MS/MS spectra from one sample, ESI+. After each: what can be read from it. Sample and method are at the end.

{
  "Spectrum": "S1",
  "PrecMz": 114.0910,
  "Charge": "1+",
  "data": {"41.037": 25, "42.033": 3, "43.054": [32, "C3H7+ loss of C3H5NO"], "44.012": [56, "CH2NO+ loss of C5H10"], "55.053": 66, "67.053": 26, "68.050": [11, "C4H6N+ loss of C2H6O"], "69.069": [80, "C5H9+ loss of CH3NO"], "70.065": [20, "C4H8N+ loss of C2H4O"], "72.081": [14, "C4H10N+ loss of C2H2O"], "79.053": 45, "96.080": [97, "C6H10N+ loss of H2O"], "114.091": [100, "precursor"]}
}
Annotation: [M+H]+ of C6H11NO; best candidate, uncertain: Caprolactam, OC1=NCCCCC1. Confidence 0.56. Observed at 672 s.
Chance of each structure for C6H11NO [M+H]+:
0.56 Caprolactam, OC1=NCCCCC1
0.07 Cyclohexanone oxime, ON=C1CCCCC1
0.37 other

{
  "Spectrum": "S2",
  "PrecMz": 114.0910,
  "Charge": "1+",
  "data": {"41.038": [22, "C3H5+ loss of C3H7NO"], "43.055": [10, "C3H7+ loss of C3H5NO"], "44.012": [71, "CH2NO+ loss of C5H10"], "55.054": [77, "C4H7+ loss of C2H5NO"], "68.047": 21, "69.070": [100, "C5H9+ loss of CH3NO"], "70.066": [19, "C4H8N+ loss of C2H4O"], "71.085": [48, "C5H11+ loss of HNCO"], "72.044": [5, "C3H6NO+ loss of C3H6"], "79.054": [75, "C6H7+ loss of H2O + NH3"], "84.078": 10, "86.096": [13, "C5H12N+ loss of CO"], "96.080": [37, "C6H10N+ loss of H2O"], "97.063": 20, "114.091": [75, "precursor"]}
}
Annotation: Likely Caprolactam, OC1=NCCCCC1 (C6H11NO, [M+H]+). Class: Lactams. Confidence 0.74. Observed at 670 s.
Chance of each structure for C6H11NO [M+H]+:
0.74 Caprolactam, OC1=NCCCCC1
0.09 Cyclohexanone oxime, ON=C1CCCCC1
0.17 other

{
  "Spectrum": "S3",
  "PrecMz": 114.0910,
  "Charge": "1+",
  "data": {"43.054": [59, "C3H7+ loss of C3H5NO"], "44.012": [100, "CH2NO+ loss of C5H10"], "51.023": [19, "C4H3+ loss of C2H9NO"], "55.019": [9, "C3H3O+ loss of C3H9N"], "55.053": 62, "56.049": [22, "C3H6N+ loss of C3H6O"], "57.935": 20, "68.026": 4, "68.049": [30, "C4H6N+ loss of C2H6O"], "69.068": 69, "77.038": 9, "79.053": [22, "C6H7+ loss of H2O + NH3"], "96.080": [17, "C6H10N+ loss of H2O"], "114.090": [52, "precursor"]}
}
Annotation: Likely Caprolactam, OC1=NCCCCC1 (C6H11NO, [M+H]+). Confidence 0.90. Observed at 648 s.
Chance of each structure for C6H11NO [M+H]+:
0.90 Caprolactam, OC1=NCCCCC1
0.03 Cyclohexanone oxime, ON=C1CCCCC1
0.07 other

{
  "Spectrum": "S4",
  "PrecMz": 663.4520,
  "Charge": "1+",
  "data": {"376.190": 1, "551.322": 6, "607.390": [18, "C38H56O4P+ loss of C4H8"], "660.118": 1, "661.849": 3, "663.453": [100, "precursor"]}
}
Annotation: Likely Tris(2,4-di-tert-butylphenyl)phosphate, CC(C)(C)c1ccc(OP(=O)(Oc2ccc(C(C)(C)C)cc2C(C)(C)C)Oc2ccc(C(C)(C)C)cc2C(C)(C)C)c(C(C)(C)C)c1 (C42H63O4P, [M+H]+). Class: Organic phosphoric acids and derivatives. This scan alone may not settle the call. Confidence 0.82. Observed at 668 s.
Chance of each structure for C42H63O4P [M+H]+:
0.82 Tris(2,4-di-tert-butylphenyl)phosphate, CC(C)(C)c1ccc(OP(=O)(Oc2ccc(C(C)(C)C)cc2C(C)(C)C)Oc2ccc(C(C)(C)C)cc2C(C)(C)C)c(C(C)(C)C)c1
0.18 other

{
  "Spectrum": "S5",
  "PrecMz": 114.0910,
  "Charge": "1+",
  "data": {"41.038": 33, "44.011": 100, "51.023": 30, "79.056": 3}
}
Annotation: Composition C6H12NO+; not identified further. This scan alone may not settle the call. Much of the strong signal is not assigned to this ion. Observed at 659 s.

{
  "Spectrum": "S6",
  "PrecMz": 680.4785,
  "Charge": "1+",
  "data": {"57.070": [6, "C4H9+"], "383.138": 2, "439.202": [18, "C26H32O4P+"], "495.265": [100, "C30H40O4P+"], "496.266": 6, "551.328": [48, "C34H48O4P+"], "552.331": 3, "607.389": [9, "C38H56O4P+ loss of C4H11N"]}
}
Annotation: Tentatively Tris(2,4-di-tert-butylphenyl)phosphate, CC(C)(C)c1ccc(OP(=O)(Oc2ccc(C(C)(C)C)cc2C(C)(C)C)Oc2ccc(C(C)(C)C)cc2C(C)(C)C)c(C(C)(C)C)c1 or a related isomer (C42H63O4P, [M+NH4]+). Confidence 0.61. Observed at 666 s.
Chance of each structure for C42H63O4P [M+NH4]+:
0.47 Tris(2,4-di-tert-butylphenyl)phosphate, CC(C)(C)c1ccc(OP(=O)(Oc2ccc(C(C)(C)C)cc2C(C)(C)C)Oc2ccc(C(C)(C)C)cc2C(C)(C)C)c(C(C)(C)C)c1
0.03 tris(3,5-ditert-butylphenyl) phosphate, CC(C)(C)c1cc(OP(=O)(Oc2cc(C(C)(C)C)cc(C(C)(C)C)c2)Oc2cc(C(C)(C)C)cc(C(C)(C)C)c2)cc(C(C)(C)C)c1
0.50 other

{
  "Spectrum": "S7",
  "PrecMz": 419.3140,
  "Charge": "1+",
  "data": {"43.054": 4, "57.069": [51, "C4H9+"], "71.085": [67, "C5H11+"], "85.100": [30, "C6H13+"], "149.022": [100, "C8H5O3+"], "150.030": 4}
}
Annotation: Ion C26H43O4+, likely [M+H]+ of C26H42O4; structure open. Class: Benzene and substituted derivatives. Confidence 0.99. Observed at 620 s.
Chance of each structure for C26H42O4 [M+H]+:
0.30 Diisononyl phthalate, CC(C)CCCCCCOC(=O)c1ccccc1C(=O)OCCCCCCC(C)C
0.05 Bis(3,5,5-trimethylhexyl) phthalate, CC(CCOC(=O)c1ccccc1C(=O)OCCC(C)CC(C)(C)C)CC(C)(C)C
0.03 bis(2,4-dimethylheptyl) benzene-1,2-dicarboxylate, CCCC(C)CC(C)COC(=O)c1ccccc1C(=O)OCC(C)CC(C)CCC
0.62 other

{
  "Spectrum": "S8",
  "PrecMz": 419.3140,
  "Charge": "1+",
  "data": {"57.070": [26, "C4H9+"], "69.068": 8, "71.085": [100, "C5H11+"], "85.101": [58, "C6H13+"], "127.149": [23, "C9H19+"], "149.023": [56, "C8H5O3+"], "167.033": 4, "293.172": 29, "419.314": [5, "precursor"]}
}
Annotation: Tentatively Diisononyl phthalate, CC(C)CCCCCCOC(=O)c1ccccc1C(=O)OCCCCCCC(C)C or a related isomer (C26H42O4, [M+H]+). Class: Benzene and substituted derivatives. Confidence 0.63. Observed at 618 s.
Chance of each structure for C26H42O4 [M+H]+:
0.63 Diisononyl phthalate, CC(C)CCCCCCOC(=O)c1ccccc1C(=O)OCCCCCCC(C)C
0.08 Bis(3,5,5-trimethylhexyl) phthalate, CC(CCOC(=O)c1ccccc1C(=O)OCCC(C)CC(C)(C)C)CC(C)(C)C
0.29 other

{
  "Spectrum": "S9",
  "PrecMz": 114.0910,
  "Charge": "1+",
  "data": {"41.037": 39, "43.053": 12, "44.012": 50, "55.017": [4, "C3H3O+ loss of C3H9N"], "55.053": [100, "C4H7+ loss of C2H5NO"], "69.069": [57, "C5H9+ loss of CH3NO"], "71.047": 20, "71.084": [19, "C5H11+ loss of HNCO"], "72.084": 8, "77.037": 14, "79.053": [6, "C6H7+ loss of H2O + NH3"], "114.090": [55, "precursor"]}
}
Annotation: Composition C6H12NO+; not identified further. This scan alone may not settle the call. Confidence 0.98. Observed at 656 s.

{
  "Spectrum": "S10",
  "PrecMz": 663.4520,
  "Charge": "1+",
  "data": {"73.029": 5, "270.246": 2, "283.266": 4, "495.269": 17, "496.264": 3, "551.330": [49, "C34H48O4P+"], "551.671": 3, "552.329": 2, "607.391": [95, "C38H56O4P+ loss of C4H8"], "607.597": 3, "607.827": 2, "608.405": 2, "646.582": 3, "659.123": 3, "663.453": [100, "precursor"]}
}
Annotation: Likely Tris(2,4-di-tert-butylphenyl)phosphate, CC(C)(C)c1ccc(OP(=O)(Oc2ccc(C(C)(C)C)cc2C(C)(C)C)Oc2ccc(C(C)(C)C)cc2C(C)(C)C)c(C(C)(C)C)c1 (C42H63O4P, [M+H]+). Confidence 0.76. Observed at 668 s.
Chance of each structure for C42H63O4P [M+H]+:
0.76 Tris(2,4-di-tert-butylphenyl)phosphate, CC(C)(C)c1ccc(OP(=O)(Oc2ccc(C(C)(C)C)cc2C(C)(C)C)Oc2ccc(C(C)(C)C)cc2C(C)(C)C)c(C(C)(C)C)c1
0.24 other

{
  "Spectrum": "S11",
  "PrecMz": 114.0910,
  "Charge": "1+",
  "data": {"41.037": 52, "44.012": [100, "CH2NO+ loss of C5H10"], "53.037": 14, "54.031": 24, "67.041": 36, "77.038": 5}
}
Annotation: [M+H]+ of C6H11NO; best candidate, uncertain: Caprolactam, OC1=NCCCCC1. This scan alone may not settle the call. Confidence 0.52. Observed at 654 s.
Chance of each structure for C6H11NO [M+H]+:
0.52 Caprolactam, OC1=NCCCCC1
0.03 hex-2-enamide, CCCC=CC(N)=O
0.45 other

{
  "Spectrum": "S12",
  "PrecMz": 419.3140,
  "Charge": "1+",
  "data": {"41.037": 7, "43.054": [68, "C3H7+"], "57.069": [54, "C4H9+"], "69.071": [4, "C5H9+"], "71.085": [86, "C5H11+"], "85.101": [30, "C6H13+"], "149.023": [100, "C8H5O3+"], "330.959": 3}
}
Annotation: Ion C26H43O4+, likely [M+H]+ of C26H42O4; structure open. Confidence 0.95. Observed at 619 s.
Chance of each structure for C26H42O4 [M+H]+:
0.30 Diisononyl phthalate, CC(C)CCCCCCOC(=O)c1ccccc1C(=O)OCCCCCCC(C)C
0.05 Bis(3,5,5-trimethylhexyl) phthalate, CC(CCOC(=O)c1ccccc1C(=O)OCCC(C)CC(C)(C)C)CC(C)(C)C
0.03 bis(2,4-dimethylheptyl) benzene-1,2-dicarboxylate, CCCC(C)CC(C)COC(=O)c1ccccc1C(=O)OCC(C)CC(C)CCC
0.62 other

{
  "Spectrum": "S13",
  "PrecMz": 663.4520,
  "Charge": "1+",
  "data": {"57.069": 4, "383.140": [13, "C22H24O4P+"], "384.146": 2, "439.203": [44, "C26H32O4P+"], "495.264": [100, "C30H40O4P+"], "496.270": 6, "551.328": [14, "C34H48O4P+"], "607.386": 3}
}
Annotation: Likely Tris(2,4-di-tert-butylphenyl)phosphate, CC(C)(C)c1ccc(OP(=O)(Oc2ccc(C(C)(C)C)cc2C(C)(C)C)Oc2ccc(C(C)(C)C)cc2C(C)(C)C)c(C(C)(C)C)c1 (C42H63O4P, [M+H]+). Class: Organic phosphoric acids and derivatives. Confidence 0.77. Observed at 664 s.
Chance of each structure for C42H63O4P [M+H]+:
0.77 Tris(2,4-di-tert-butylphenyl)phosphate, CC(C)(C)c1ccc(OP(=O)(Oc2ccc(C(C)(C)C)cc2C(C)(C)C)Oc2ccc(C(C)(C)C)cc2C(C)(C)C)c(C(C)(C)C)c1
0.04 tris(3,5-ditert-butylphenyl) phosphate, CC(C)(C)c1cc(OP(=O)(Oc2cc(C(C)(C)C)cc(C(C)(C)C)c2)Oc2cc(C(C)(C)C)cc(C(C)(C)C)c2)cc(C(C)(C)C)c1
0.19 other

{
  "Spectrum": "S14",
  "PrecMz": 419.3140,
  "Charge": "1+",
  "data": {"43.054": [39, "C3H7+"], "57.069": [74, "C4H9+"], "71.085": [85, "C5H11+"], "85.101": [29, "C6H13+"], "127.147": 4, "149.022": [100, "C8H5O3+"], "150.028": 4}
}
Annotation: Ion C26H43O4+, likely [M+H]+ of C26H42O4; structure open. Confidence 0.97. Observed at 618 s.
Chance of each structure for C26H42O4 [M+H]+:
0.30 Diisononyl phthalate, CC(C)CCCCCCOC(=O)c1ccccc1C(=O)OCCCCCCC(C)C
0.05 Bis(3,5,5-trimethylhexyl) phthalate, CC(CCOC(=O)c1ccccc1C(=O)OCCC(C)CC(C)(C)C)CC(C)(C)C
0.03 bis(2,4-dimethylheptyl) benzene-1,2-dicarboxylate, CCCC(C)CC(C)COC(=O)c1ccccc1C(=O)OCC(C)CC(C)CCC
0.62 other

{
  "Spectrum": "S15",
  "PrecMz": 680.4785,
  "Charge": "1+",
  "data": {"57.068": 6, "327.071": 3, "383.137": 3, "439.201": [26, "C26H32O4P+"], "495.266": [100, "C30H40O4P+"], "496.273": 7, "551.330": [56, "C34H48O4P+"], "552.330": 7, "607.393": [8, "C38H56O4P+ loss of C4H11N"]}
}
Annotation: Tentatively Tris(2,4-di-tert-butylphenyl)phosphate, CC(C)(C)c1ccc(OP(=O)(Oc2ccc(C(C)(C)C)cc2C(C)(C)C)Oc2ccc(C(C)(C)C)cc2C(C)(C)C)c(C(C)(C)C)c1 or a related isomer (C42H63O4P, [M+NH4]+). Confidence 0.65. Observed at 668 s.
Chance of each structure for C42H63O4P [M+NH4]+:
0.43 Tris(2,4-di-tert-butylphenyl)phosphate, CC(C)(C)c1ccc(OP(=O)(Oc2ccc(C(C)(C)C)cc2C(C)(C)C)Oc2ccc(C(C)(C)C)cc2C(C)(C)C)c(C(C)(C)C)c1
0.05 tris(3,5-ditert-butylphenyl) phosphate, CC(C)(C)c1cc(OP(=O)(Oc2cc(C(C)(C)C)cc(C(C)(C)C)c2)Oc2cc(C(C)(C)C)cc(C(C)(C)C)c2)cc(C(C)(C)C)c1
0.52 other

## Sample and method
Organism: Penicillium atrosanguineum
Acquired on: 6545 Q-TOF LC/MS
Preparation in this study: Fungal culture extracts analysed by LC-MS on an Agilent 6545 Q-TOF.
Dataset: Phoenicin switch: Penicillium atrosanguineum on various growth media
